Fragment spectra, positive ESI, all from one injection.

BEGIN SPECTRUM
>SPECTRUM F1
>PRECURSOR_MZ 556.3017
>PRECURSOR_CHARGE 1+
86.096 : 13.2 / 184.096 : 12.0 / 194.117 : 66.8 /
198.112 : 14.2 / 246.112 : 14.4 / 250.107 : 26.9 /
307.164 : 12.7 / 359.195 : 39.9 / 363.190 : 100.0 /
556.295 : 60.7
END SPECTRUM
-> Fragments with one fitting formula: 86.096 C5H12N+. tR 5.4 min.

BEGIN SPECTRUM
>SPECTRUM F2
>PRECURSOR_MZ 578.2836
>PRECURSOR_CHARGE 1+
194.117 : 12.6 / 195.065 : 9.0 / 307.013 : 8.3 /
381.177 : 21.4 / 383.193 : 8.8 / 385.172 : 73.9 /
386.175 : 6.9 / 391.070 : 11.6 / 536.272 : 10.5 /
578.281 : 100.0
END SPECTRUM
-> Best ion formula, uncertain: C30H41N3NaO7+. This scan alone may not settle the call. tR 5.4 min.
Fragment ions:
- 194.117 C11H16NO2+
- 195.065 C10H11O4+
- 381.177 C20H26N2NaO4+
- 383.193 C20H28N2NaO4+
- 385.172 C19H26N2NaO5+
- 536.272 C28H39N3NaO6+ loss of C2H2O
- 578.281 C30H41N3NaO7+ (precursor)

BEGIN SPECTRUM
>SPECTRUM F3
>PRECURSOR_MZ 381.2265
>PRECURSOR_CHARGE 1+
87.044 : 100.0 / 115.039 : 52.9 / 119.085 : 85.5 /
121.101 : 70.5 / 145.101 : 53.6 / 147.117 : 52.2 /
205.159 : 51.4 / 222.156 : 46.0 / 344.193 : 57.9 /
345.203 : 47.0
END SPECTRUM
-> Best ion formula, uncertain: C21H33O6+. tR 5.5 min.
Fragment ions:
- 87.044 C4H7O2+
- 115.039 C5H7O3+
- 119.085 C9H11+
- 145.101 C11H13+
- 147.117 C11H15+
- 205.159 C14H21O+

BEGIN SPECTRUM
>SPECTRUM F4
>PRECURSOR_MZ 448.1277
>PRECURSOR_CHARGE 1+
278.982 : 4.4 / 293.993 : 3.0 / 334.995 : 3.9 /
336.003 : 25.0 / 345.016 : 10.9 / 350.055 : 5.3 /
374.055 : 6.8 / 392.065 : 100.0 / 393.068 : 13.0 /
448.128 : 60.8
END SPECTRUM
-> Reads as metal adduct ion. tR 5.5 min.

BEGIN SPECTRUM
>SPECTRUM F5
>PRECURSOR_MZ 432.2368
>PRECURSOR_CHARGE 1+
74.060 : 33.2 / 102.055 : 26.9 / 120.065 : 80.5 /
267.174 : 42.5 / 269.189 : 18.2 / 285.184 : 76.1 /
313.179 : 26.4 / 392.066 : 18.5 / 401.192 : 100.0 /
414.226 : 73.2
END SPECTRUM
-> The ion is C24H34NO6+. tR 5.5 min.
Fragment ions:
- 74.060 C3H8NO+
- 102.055 C4H8NO2+
- 120.065 C4H10NO3+
- 267.174 C19H23O+
- 269.189 C19H25O+
- 285.184 C19H25O2+
- 313.179 C20H25O3+
- 414.226 C24H32NO5+ loss of H2O

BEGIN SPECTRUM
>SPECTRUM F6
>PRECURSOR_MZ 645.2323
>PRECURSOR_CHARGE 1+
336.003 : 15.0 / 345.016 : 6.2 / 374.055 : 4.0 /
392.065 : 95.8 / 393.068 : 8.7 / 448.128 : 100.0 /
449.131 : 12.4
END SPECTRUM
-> Best ion formula, uncertain: C33H39O13+. The selected precursor is its M+2 isotope peak. tR 5.5 min.

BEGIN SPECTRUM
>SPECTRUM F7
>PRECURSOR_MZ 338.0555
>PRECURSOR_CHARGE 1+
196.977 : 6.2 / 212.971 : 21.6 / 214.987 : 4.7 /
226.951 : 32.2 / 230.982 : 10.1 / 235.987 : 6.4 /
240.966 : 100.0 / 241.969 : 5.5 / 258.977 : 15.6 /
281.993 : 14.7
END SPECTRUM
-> Reads as inorganic or metal-containing ion. tR 5.6 min.

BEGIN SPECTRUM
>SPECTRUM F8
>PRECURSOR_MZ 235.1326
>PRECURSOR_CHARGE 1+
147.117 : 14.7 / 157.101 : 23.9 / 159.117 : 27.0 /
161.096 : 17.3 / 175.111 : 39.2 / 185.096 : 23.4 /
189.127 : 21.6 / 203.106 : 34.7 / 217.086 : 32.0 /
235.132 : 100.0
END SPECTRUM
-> C14H19O3+; most likely C14H18O3 as [M+H]+. No structure assigned. Class: Pyrans. tR 5.6 min.
Fragment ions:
- 147.117 C11H15+ loss of C3H4O3
- 157.101 C12H13+ loss of C2H6O3
- 159.117 C12H15+ loss of C2H4O3
- 161.096 C11H13O+ loss of C3H6O2
- 175.111 C12H15O+ loss of C2H4O2
- 185.096 C13H13O+ loss of CH6O2
- 189.127 C13H17O+ loss of CH2O2
- 203.106 C13H15O2+ loss of CH4O
- 235.132 C14H19O3+ (precursor)
Candidates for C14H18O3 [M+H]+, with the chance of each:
- Phomenin B, CC=C(C)C=C(C)c1cc(OC)c(C)c(=O)o1: 0.28
- CC=C(C)C=C(C)c1oc(=O)cc(OC)c1C: 0.14
- CCC=C(C)C=Cc1cc(OC)c(C)c(=O)o1: 0.04
- none of these: 0.54

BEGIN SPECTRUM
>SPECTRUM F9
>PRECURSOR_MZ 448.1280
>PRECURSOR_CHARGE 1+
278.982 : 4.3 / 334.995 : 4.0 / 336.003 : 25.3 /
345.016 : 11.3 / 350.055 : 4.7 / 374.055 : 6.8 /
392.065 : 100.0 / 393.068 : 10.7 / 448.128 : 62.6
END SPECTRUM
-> Reads as metal adduct ion. tR 5.7 min.

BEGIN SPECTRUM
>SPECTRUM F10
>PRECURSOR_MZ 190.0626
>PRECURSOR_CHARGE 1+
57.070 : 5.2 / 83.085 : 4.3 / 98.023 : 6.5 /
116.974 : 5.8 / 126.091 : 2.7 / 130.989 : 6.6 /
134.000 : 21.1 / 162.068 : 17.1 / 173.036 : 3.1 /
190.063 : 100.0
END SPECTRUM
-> C8H13ClNO2+; most likely C8H12ClNO2 as [M+H]+. No structure assigned. tR 5.7 min.
Fragment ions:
- 57.070 C4H9+
- 83.085 C6H11+
- 98.023 C4H4NO2+ loss of C4H9Cl
- 116.974 C4H2ClO2+ loss of C4H11N
- 126.091 C7H12NO+ loss of CHClO
- 130.989 C5H4ClO2+ loss of C3H9N
- 134.000 C4H5ClNO2+ loss of C4H8
- 162.068 C7H13ClNO+ loss of CO
- 173.036 C8H10ClO2+ loss of NH3
- 190.063 C8H13ClNO2+ (precursor)

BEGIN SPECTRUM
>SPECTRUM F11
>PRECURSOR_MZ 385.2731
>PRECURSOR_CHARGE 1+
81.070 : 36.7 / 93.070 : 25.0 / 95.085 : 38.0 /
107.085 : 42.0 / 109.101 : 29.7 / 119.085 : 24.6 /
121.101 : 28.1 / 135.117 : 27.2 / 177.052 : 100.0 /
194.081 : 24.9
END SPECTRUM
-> The ion is C25H37O3+. tR 5.7 min.
Fragment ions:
- 81.070 C6H9+
- 93.070 C7H9+
- 95.085 C7H11+
- 107.085 C8H11+
- 109.101 C8H13+
- 119.085 C9H11+
- 135.117 C10H15+

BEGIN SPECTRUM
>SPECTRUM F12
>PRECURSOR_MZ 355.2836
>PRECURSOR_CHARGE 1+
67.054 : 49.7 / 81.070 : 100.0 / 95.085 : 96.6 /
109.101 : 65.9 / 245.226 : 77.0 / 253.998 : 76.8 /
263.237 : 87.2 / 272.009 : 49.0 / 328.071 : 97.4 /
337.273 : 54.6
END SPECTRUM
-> C21H39O4+; most likely C21H38O4 as [M+H]+. No structure assigned. tR 5.8 min.
Fragment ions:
- 67.054 C5H7+
- 81.070 C6H9+
- 95.085 C7H11+
- 109.101 C8H13+
- 245.226 C18H29+
- 263.237 C18H31O+ loss of C3H8O3
- 337.273 C21H37O3+ loss of H2O

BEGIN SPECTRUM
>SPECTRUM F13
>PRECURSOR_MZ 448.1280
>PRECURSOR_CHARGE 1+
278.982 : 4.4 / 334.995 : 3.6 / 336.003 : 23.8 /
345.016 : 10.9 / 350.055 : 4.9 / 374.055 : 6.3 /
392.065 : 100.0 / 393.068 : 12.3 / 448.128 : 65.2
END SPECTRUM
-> Reads as metal adduct ion. tR 5.8 min.

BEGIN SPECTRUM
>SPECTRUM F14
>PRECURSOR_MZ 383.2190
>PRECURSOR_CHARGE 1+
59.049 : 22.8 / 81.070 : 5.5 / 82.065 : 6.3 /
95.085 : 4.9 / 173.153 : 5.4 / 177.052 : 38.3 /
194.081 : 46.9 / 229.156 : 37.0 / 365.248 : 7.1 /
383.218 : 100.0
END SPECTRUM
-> Best ion formula, uncertain: C22H32NaO4+. tR 5.8 min.
Fragment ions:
- 59.049 C3H7O+
- 81.070 C6H9+
- 95.085 C7H11+
- 173.153 C10H21O2+
- 177.052 C8H10NaO3+
- 229.156 C14H22NaO+
- 383.218 C22H32NaO4+ (precursor)

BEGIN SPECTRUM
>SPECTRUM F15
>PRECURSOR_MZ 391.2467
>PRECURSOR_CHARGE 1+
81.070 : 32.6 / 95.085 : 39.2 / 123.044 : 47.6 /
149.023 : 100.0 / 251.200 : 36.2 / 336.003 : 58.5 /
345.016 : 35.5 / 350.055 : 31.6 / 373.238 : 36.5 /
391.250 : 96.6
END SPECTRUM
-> Fragments with one fitting formula: 123.044 C7H7O2+, 95.085 C7H11+, 81.070 C6H9+. tR 5.8 min.

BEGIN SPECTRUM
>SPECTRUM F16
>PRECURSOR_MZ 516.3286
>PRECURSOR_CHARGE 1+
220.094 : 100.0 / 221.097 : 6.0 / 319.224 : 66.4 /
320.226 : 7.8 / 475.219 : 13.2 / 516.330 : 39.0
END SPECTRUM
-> C28H47NNaO6+; most likely C28H47NO6 as [M+Na]+. No structure assigned. tR 5.8 min.
Fragment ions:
- 220.094 C10H15NNaO3+
- 319.224 C18H32NaO3+
- 516.330 C28H47NNaO6+ (precursor)

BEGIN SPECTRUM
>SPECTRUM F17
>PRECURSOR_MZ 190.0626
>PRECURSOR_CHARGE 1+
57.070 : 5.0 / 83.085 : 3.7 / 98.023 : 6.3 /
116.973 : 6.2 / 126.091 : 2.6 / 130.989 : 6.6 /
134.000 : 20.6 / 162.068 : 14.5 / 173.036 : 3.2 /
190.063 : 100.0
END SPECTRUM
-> C8H13ClNO2+; most likely C8H12ClNO2 as [M+H]+. No structure assigned. tR 5.9 min.
Fragment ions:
- 57.070 C4H9+
- 83.085 C6H11+
- 98.023 C4H4NO2+ loss of C4H9Cl
- 116.973 C4H2ClO2+ loss of C4H11N
- 126.091 C7H12NO+ loss of CHClO
- 130.989 C5H4ClO2+ loss of C3H9N
- 134.000 C4H5ClNO2+ loss of C4H8
- 162.068 C7H13ClNO+ loss of CO
- 173.036 C8H10ClO2+ loss of NH3
- 190.063 C8H13ClNO2+ (precursor)

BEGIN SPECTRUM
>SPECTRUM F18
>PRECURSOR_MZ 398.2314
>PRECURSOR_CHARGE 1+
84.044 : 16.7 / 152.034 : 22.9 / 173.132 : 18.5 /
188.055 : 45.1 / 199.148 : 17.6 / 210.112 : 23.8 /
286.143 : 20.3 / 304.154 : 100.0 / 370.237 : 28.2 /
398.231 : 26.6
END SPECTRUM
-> Best ion formula, uncertain: C24H32NO4+. tR 5.9 min.
Fragment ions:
- 84.044 C4H6NO+
- 152.034 C7H6NO3+
- 173.132 C13H17+
- 199.148 C15H19+
- 210.112 C11H16NO3+
- 286.143 C17H20NO3+
- 304.154 C17H22NO4+ loss of C7H10
- 370.237 C23H32NO3+ loss of CO
- 398.231 C24H32NO4+ (precursor)
Candidates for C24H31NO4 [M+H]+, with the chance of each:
- Altercrasin E, CC=CC1C=C2C=CC3CC(C)CCC3C2(C)C(=O)C12C(=O)NC(C(C)O)C2=O: 0.14
- CC=CC=CC1C=CC2CC(C)C=CC2C1(C)C(O)=C1C(=O)NC(C(C)O)C1=O (in silico): 0.07
- none of these: 0.79

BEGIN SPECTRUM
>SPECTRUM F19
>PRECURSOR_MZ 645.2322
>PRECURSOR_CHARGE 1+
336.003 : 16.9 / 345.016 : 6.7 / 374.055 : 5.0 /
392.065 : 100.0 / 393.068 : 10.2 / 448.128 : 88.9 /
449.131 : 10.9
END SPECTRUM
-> Best ion formula, uncertain: C33H39O13+. The selected precursor is its M+2 isotope peak. tR 5.9 min.

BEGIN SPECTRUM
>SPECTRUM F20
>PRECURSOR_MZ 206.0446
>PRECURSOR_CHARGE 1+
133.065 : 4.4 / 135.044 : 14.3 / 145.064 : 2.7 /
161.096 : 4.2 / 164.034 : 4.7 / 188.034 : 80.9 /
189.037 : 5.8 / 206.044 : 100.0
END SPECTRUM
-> Best ion formula, uncertain: C10H8NO4+. This scan alone may not settle the call. tR 5.9 min.
Fragment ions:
- 135.044 C8H7O2+ loss of C2HNO2
- 164.034 C8H6NO3+ loss of C2H2O
- 188.034 C10H6NO3+ loss of H2O
- 206.044 C10H8NO4+ (precursor)

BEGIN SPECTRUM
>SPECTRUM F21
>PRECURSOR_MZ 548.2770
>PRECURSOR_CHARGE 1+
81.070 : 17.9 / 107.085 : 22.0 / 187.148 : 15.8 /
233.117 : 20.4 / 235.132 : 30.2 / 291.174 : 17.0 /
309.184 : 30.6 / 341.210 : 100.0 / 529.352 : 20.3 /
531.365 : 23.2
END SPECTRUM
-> Fragments with one fitting formula: 107.085 C8H11+, 81.070 C6H9+. Ranked ion formulas (unconfirmed): C28H42N3O6S+, score 0.15. tR 5.9 min.

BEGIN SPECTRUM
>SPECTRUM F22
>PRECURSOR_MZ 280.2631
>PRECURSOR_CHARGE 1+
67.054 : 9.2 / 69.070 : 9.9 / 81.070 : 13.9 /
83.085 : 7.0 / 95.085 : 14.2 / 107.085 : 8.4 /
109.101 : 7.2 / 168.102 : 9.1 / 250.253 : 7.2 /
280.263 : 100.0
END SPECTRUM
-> Tentatively the lipid SPB 18:2;O2 (C18H35NO2, [M+H-H2O]+). tR 6.0 min.
Fragment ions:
- 67.054 C5H7+
- 69.070 C5H9+
- 81.070 C6H9+
- 83.085 C6H11+
- 95.085 C7H11+
- 107.085 C8H11+
- 109.101 C8H13+
- 250.253 C17H32N+ loss of CH2O
- 280.263 C18H34NO+ (precursor)

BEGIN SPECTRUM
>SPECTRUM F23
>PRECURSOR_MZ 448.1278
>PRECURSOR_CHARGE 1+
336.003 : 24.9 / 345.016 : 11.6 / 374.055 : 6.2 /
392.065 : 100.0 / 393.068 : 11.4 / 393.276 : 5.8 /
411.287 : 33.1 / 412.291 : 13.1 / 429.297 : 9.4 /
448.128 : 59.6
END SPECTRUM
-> Reads as metal adduct ion. tR 6.0 min.

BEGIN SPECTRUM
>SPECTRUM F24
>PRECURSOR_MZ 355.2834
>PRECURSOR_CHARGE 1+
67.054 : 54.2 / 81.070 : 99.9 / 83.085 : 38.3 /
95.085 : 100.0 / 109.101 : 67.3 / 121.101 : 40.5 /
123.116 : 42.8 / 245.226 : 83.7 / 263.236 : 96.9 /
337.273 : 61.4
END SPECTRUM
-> C21H39O4+; most likely C21H38O4 as [M+H]+. No structure assigned. tR 6.0 min.
Fragment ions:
- 67.054 C5H7+
- 81.070 C6H9+
- 83.085 C6H11+
- 95.085 C7H11+
- 109.101 C8H13+
- 123.116 C9H15+
- 245.226 C18H29+
- 263.236 C18H31O+ loss of C3H8O3
- 337.273 C21H37O3+ loss of H2O

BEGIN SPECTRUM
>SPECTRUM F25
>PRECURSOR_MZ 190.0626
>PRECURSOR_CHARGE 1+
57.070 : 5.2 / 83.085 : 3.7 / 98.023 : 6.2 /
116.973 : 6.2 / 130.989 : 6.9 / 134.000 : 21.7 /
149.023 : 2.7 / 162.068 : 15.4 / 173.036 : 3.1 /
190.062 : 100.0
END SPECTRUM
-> C8H13ClNO2+; most likely C8H12ClNO2 as [M+H]+. No structure assigned. tR 6.0 min.
Fragment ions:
- 57.070 C4H9+
- 83.085 C6H11+
- 98.023 C4H4NO2+ loss of C4H9Cl
- 116.973 C4H2ClO2+ loss of C4H11N
- 130.989 C5H4ClO2+ loss of C3H9N
- 134.000 C4H5ClNO2+ loss of C4H8
- 162.068 C7H13ClNO+ loss of CO
- 173.036 C8H10ClO2+ loss of NH3
- 190.062 C8H13ClNO2+ (precursor)

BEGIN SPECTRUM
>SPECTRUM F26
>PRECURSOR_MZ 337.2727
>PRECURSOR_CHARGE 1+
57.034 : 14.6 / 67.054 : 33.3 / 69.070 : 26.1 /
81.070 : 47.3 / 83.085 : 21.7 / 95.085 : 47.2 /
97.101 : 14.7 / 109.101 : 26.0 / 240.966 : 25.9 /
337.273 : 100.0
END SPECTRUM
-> Likely the lipid MG 18:2 (C21H38O4, [M+H-H2O]+). tR 6.0 min.
Fragment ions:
- 57.034 C3H5O+
- 67.054 C5H7+
- 69.070 C5H9+
- 81.070 C6H9+
- 83.085 C6H11+
- 95.085 C7H11+
- 97.101 C7H13+
- 109.101 C8H13+
- 337.273 C21H37O3+ (precursor)

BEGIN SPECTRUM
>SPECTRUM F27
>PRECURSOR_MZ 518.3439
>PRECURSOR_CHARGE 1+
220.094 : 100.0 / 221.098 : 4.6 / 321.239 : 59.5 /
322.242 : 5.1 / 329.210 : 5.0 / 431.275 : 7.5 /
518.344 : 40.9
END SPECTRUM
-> Best ion formula, uncertain: C28H49NNaO6+. tR 6.2 min.
Fragment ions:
- 220.094 C10H15NNaO3+
- 321.239 C18H34NaO3+
- 431.275 C24H40NaO5+ loss of C4H9NO
- 518.344 C28H49NNaO6+ (precursor)

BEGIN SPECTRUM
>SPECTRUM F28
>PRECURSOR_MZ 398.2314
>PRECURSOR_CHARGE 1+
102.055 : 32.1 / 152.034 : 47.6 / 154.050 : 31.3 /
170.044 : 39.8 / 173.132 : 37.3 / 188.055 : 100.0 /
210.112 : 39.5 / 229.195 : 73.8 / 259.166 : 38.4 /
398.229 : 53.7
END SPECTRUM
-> Fragments with one fitting formula: 173.132 C13H17+, 170.044 C7H8NO4+, 154.050 C7H8NO3+, 102.055 C4H8NO2+. tR 6.2 min.

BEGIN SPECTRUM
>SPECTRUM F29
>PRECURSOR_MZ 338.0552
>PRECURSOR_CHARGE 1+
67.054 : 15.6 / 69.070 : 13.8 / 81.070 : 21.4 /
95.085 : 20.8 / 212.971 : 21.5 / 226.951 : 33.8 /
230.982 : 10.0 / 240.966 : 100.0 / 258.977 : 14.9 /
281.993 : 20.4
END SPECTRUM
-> Reads as inorganic or metal-containing ion. This scan alone may not settle the call. tR 6.3 min.

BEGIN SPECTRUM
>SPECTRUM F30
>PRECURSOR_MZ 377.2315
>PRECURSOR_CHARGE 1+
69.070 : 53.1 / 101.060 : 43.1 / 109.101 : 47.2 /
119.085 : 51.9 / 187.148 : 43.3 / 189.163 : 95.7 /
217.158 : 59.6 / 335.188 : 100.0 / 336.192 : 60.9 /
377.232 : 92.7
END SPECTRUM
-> C22H33O5+; most likely C22H32O5 as [M+H]+. No structure assigned. tR 6.3 min.
Fragment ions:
- 69.070 C5H9+
- 101.060 C5H9O2+
- 109.101 C8H13+
- 119.085 C9H11+
- 187.148 C14H19+
- 189.163 C14H21+
- 217.158 C15H21O+
- 336.192 C19H28O5+•
- 377.232 C22H33O5+ (precursor)

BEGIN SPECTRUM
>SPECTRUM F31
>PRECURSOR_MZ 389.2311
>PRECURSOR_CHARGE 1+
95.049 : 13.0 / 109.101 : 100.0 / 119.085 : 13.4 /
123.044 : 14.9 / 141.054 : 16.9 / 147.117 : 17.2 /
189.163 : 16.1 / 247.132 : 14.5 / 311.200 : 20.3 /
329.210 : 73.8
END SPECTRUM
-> C23H33O5+; most likely C23H32O5 as [M+H]+. No structure assigned. Class: Prenol lipids. tR 6.3 min.
Fragment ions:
- 95.049 C6H7O+
- 109.101 C8H13+
- 119.085 C9H11+
- 123.044 C7H7O2+
- 141.054 C7H9O3+
- 147.117 C11H15+
- 189.163 C14H21+
- 247.132 C15H19O3+
- 311.200 C21H27O2+ loss of C2H6O3
- 329.210 C21H29O3+ loss of C2H4O2
Candidates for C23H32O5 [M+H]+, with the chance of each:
- Tricycloalternarene b, CC(=O)OCC(C)=CCCC(C)C1=CCC2(C)OC3=C(CC12)C(=O)C(O)CC3: 0.11
- CC(=O)OC(C)(C)C=CCC(C)C1=CCC2(C)OC3=C(CC12)C(=O)C(O)CC3 (in silico): 0.04
- CC(=O)OCC(C)=CCCC(C)C1=CCC2(C)OC3=C(CC12)C(=O)CCC3O (in silico): 0.04
- none of these: 0.81

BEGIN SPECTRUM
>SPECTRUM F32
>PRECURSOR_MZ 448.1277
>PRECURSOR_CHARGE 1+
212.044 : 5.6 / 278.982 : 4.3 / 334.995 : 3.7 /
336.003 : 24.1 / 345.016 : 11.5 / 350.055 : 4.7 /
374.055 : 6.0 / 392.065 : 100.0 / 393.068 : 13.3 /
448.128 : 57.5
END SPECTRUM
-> Reads as metal adduct ion. tR 6.4 min.

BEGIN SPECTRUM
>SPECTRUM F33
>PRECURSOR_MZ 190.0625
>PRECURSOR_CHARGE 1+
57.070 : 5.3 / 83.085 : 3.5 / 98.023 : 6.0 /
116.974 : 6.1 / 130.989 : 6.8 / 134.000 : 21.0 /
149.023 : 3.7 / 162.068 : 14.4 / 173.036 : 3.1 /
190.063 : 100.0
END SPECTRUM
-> C8H13ClNO2+; most likely C8H12ClNO2 as [M+H]+. No structure assigned. tR 6.4 min.
Fragment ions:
- 57.070 C4H9+
- 83.085 C6H11+
- 98.023 C4H4NO2+ loss of C4H9Cl
- 116.974 C4H2ClO2+ loss of C4H11N
- 130.989 C5H4ClO2+ loss of C3H9N
- 134.000 C4H5ClNO2+ loss of C4H8
- 162.068 C7H13ClNO+ loss of CO
- 173.036 C8H10ClO2+ loss of NH3
- 190.063 C8H13ClNO2+ (precursor)

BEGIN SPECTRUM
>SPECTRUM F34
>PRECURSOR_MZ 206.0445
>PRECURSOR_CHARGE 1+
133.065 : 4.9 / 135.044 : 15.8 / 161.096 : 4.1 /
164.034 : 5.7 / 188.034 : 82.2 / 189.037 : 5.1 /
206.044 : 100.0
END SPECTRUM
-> Best ion formula, uncertain: C10H8NO4+. This scan alone may not settle the call. tR 6.4 min.
Fragment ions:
- 135.044 C8H7O2+ loss of C2HNO2
- 164.034 C8H6NO3+ loss of C2H2O
- 188.034 C10H6NO3+ loss of H2O
- 206.044 C10H8NO4+ (precursor)

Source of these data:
Source: Alternaria
Acquired on: Q Exactive
Sample: extract: ethyl acetate; material: fungal culture extract; method: C18 reverse phase, positive ESI, Q Exactive; time: 3 weeks
Project: Chemical and Genetic Fungal Diversity
